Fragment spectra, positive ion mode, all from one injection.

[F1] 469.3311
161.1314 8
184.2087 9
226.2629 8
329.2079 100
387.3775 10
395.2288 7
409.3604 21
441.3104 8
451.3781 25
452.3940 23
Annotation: Best ion formula, uncertain: C28H46NaO4+. A better scan would help confirm this. Eluted at 16.6 min.

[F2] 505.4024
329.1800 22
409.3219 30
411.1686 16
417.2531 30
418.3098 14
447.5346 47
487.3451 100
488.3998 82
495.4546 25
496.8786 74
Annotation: Best ion formula, uncertain: C30H53N2O4+. A better scan would help confirm this. Some main peaks are unassigned, so the spectrum may be mixed. Eluted at 16.3 min.

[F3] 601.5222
93.0704 43 C7H9+
95.0860 65 C7H11+
97.1015 23 C7H13+
107.0862 27 C8H11+
109.1018 36 C8H13+
121.1018 31 C9H13+
123.1174 16 C9H15+
135.1176 22 C10H15+
313.2757 100 C19H37O3+
601.5206 40 precursor
Annotation: Best ion formula, uncertain: C39H69O4+. Eluted at 16.6 min.

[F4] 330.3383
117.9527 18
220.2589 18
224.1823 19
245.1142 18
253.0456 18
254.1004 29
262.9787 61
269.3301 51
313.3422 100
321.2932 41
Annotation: Best ion formula, uncertain: C20H44NO2+. Some main peaks are unassigned, so the spectrum may be mixed. Eluted at 16.6 min.

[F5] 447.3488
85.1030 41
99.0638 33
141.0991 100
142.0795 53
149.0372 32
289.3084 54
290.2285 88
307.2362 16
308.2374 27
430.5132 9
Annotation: Best ion formula, uncertain: C28H47O4+. Some main peaks are unassigned, so the spectrum may be mixed. Eluted at 16.4 min.

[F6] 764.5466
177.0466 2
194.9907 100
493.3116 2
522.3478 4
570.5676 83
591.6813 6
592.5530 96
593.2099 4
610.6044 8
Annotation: Best ion formula, uncertain: C40H79NO10P+. A better scan would help confirm this. Eluted at 16.3 min.

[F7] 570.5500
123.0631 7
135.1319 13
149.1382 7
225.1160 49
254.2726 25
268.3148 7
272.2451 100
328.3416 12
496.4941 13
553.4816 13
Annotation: Best ion formula, uncertain: C35H72NO4+. A better scan would help confirm this. Some main peaks are unassigned, so the spectrum may be mixed. Eluted at 16.5 min.

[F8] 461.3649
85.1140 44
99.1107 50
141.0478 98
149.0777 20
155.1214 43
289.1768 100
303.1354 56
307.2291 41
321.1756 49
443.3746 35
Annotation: Best ion formula, uncertain: C29H49O4+. Some main peaks are unassigned, so the spectrum may be mixed. Eluted at 16.4 min.

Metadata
Sample origin: Homo sapiens
Mass spectrometer: LTQ Orbitrap Velos
Preparation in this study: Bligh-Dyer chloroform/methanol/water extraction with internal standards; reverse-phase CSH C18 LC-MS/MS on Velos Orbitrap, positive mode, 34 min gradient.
Sample: time: 48 h; strain: HEK293T; material: cells; treatment: viral protein orf10 plasmid
Title: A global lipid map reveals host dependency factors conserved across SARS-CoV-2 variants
